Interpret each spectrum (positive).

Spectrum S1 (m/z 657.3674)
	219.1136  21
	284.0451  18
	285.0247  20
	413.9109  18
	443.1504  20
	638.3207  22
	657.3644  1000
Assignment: The ion is C28H58NaO15+. Another ion of the same compound would help confirm this. It comes off at 3.3 min.

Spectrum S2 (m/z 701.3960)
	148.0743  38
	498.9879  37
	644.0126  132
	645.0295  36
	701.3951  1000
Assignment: Best ion formula, uncertain: C30H62NaO16+. Another ion of the same compound would help confirm this. It comes off at 3.4 min.

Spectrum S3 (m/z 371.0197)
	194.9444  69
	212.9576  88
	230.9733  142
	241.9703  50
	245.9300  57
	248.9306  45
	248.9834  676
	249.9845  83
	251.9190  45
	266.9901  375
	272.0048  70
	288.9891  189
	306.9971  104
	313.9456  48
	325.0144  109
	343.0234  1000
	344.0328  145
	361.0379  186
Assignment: Neutral losses: CO to 343.0234, CH2O2 to 325.0144. Formula candidates: C10H15N2O9S2+, score 0.19. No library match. It comes off at 3.5 min.

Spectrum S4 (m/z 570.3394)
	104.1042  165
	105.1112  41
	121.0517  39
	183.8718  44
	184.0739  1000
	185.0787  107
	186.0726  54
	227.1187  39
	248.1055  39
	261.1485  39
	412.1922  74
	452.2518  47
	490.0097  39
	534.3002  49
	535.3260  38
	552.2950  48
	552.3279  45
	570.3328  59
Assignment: Tentatively the lipid LPC 18:1;O3 (C26H52NO10P, [M+H]+). This scan alone may not settle the call. Estimated probability 0.89. It comes off at 3.9 min.
Peak formulas, by exact mass: 570.3328: C26H53NO10P+ (precursor) | 552.3279: C26H51NO9P+

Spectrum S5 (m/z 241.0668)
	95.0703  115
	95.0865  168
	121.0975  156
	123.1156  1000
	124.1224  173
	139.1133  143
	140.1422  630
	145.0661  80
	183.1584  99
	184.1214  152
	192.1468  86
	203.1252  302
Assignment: Low-mass fragments fit 95.0865 C7H11+. No formula scored well. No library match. It comes off at 3.9 min.

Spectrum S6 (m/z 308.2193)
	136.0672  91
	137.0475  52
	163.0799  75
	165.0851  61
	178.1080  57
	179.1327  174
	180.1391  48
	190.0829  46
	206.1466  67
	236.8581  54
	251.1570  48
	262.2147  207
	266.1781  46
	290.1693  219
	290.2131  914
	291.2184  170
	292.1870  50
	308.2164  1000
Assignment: Neutral losses: CH2O2 to 262.2147. Formula candidates: C18H30NO3+, score 0.43. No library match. It comes off at 4.0 min.

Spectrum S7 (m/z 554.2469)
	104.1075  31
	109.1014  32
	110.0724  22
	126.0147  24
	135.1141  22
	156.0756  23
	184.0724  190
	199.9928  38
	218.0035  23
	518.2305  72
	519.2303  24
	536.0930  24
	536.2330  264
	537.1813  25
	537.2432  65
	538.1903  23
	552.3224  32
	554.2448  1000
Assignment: Neutral losses: H2O to 536.2330. Low-mass fragments fit 109.1014 C8H13+, 104.1075 C5H14NO+. Formula candidates: C27H37N3NaO8+, score 0.34; C29H36N3O8+, score 0.20. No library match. It comes off at 4.4 min.

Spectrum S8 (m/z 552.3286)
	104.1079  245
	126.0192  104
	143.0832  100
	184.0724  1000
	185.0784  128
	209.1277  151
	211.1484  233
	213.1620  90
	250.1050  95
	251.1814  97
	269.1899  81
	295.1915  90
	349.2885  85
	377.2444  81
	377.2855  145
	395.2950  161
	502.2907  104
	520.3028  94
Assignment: Tentatively the lipid LPC 18:2;O2 (C26H50NO9P, [M+H]+). This scan alone may not settle the call. Estimated probability 0.70. It comes off at 4.6 min.
Peak formulas, by exact mass: 520.3028: C25H47NO8P+ | 502.2907: C25H45NO7P+ | 377.2855: C20H41O6+ | 377.2444: C19H38O5P+ | 295.1915: C17H27O4+ | 269.1899: C19H25O+ | 250.1050: C13H16NO4+ | 213.1620: C16H21+ | 211.1484: C16H19+ | 209.1277: C9H22O3P+ | 184.0724: C5H15NO4P+ | 126.0192: C5H4NO3+ | 104.1079: C5H14NO+

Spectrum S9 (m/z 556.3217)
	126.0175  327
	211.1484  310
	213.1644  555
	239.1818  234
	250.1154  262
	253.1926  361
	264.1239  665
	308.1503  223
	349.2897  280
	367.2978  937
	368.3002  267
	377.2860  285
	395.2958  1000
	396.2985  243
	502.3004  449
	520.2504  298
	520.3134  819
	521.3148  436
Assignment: No formula scored well. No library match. It comes off at 4.7 min.

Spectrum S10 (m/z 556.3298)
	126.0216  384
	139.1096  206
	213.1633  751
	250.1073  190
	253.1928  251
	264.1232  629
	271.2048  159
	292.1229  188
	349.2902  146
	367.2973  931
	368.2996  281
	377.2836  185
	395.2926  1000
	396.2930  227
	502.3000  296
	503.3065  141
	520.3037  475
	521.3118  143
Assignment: Likely formula C29H49NO7S ([M+H]+, ion C29H50NO7S+). Class: Steroids and steroid derivatives. Estimated probability 0.78. It comes off at 4.7 min.
Peak formulas, by exact mass: 520.3037: C29H46NO5S+ | 502.3000: C29H44NO4S+ | 395.2926: C27H39O2+ | 367.2973: C26H39O+ | 292.1229: C12H22NO5S+ | 271.2048: C19H27O+ | 253.1928: C19H25+ | 250.1073: C13H16NO4+ | 213.1633: C16H21+ | 126.0216: C2H8NO3S+

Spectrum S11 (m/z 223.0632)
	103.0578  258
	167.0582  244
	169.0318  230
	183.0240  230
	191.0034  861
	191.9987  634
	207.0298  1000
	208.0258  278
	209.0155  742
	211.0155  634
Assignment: Likely metal adduct ion. Estimated probability 0.67. It comes off at 4.7 min.

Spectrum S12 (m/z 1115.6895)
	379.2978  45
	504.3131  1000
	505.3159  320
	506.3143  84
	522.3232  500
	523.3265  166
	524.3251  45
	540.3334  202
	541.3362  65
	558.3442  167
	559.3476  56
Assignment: The ion is C58H103N2O14S2+. It comes off at 4.8 min.

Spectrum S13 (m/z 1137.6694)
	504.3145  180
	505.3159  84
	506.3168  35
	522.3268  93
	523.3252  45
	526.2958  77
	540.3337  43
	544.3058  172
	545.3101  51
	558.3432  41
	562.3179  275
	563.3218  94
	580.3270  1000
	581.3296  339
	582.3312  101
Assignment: Best ion formula, uncertain: C58H102N2NaO14S2+. Much of the strong signal is not assigned to this ion. It comes off at 4.8 min.

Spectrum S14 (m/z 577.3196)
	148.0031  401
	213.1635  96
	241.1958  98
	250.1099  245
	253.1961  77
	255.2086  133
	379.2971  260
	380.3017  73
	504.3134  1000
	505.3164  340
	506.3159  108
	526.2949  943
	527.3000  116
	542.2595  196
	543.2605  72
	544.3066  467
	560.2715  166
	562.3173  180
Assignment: Best ion formula, uncertain: C30H50NaO7S+. Another ion of the same compound would help confirm this. Estimated probability 0.69. It comes off at 4.8 min.
Peak formulas, by exact mass: 213.1635: C16H21+

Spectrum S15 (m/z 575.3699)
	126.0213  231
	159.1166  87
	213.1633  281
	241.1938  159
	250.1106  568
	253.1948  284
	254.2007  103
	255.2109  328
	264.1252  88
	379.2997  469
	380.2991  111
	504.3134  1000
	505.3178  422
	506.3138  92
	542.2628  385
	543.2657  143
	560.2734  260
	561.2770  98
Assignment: Tentatively CC(CCCC(C)C1CCC2C3C(O)CC4CC(O)CCC4(C)C3CC(O)C12C)C(=O)NCCS(=O)(=O)O or a related isomer (C29H51NO7S, [M+NH4]+). Class: Steroids and steroid derivatives. Estimated probability 0.52. It comes off at 4.8 min.
Possible structures for C29H51NO7S [M+NH4]+ (probability): CC(CCCC(C)C1CCC2C3C(O)CC4CC(O)CCC4(C)C3CC(O)C12C)C(=O)NCCS(=O)(=O)O: 0.15 | CC(CCCC(C)C1C(O)CC2C3C(O)CC4CC(O)CCC4(C)C3CCC21C)C(=O)NCCS(=O)(=O)O (in silico): 0.05 | not listed: 0.80
Peak formulas, by exact mass: 506.3138: C25H48NO7S+ | 504.3134: C29H46NO4S+ | 264.1252: C11H22NO4S+ | 253.1948: C19H25+ | 250.1106: C10H20NO4S+ | 241.1938: C18H25+ | 213.1633: C16H21+ | 159.1166: C12H15+ | 126.0213: C2H8NO3S+

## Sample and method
Source given for the study: animalia
Instrument: maXis
Preparation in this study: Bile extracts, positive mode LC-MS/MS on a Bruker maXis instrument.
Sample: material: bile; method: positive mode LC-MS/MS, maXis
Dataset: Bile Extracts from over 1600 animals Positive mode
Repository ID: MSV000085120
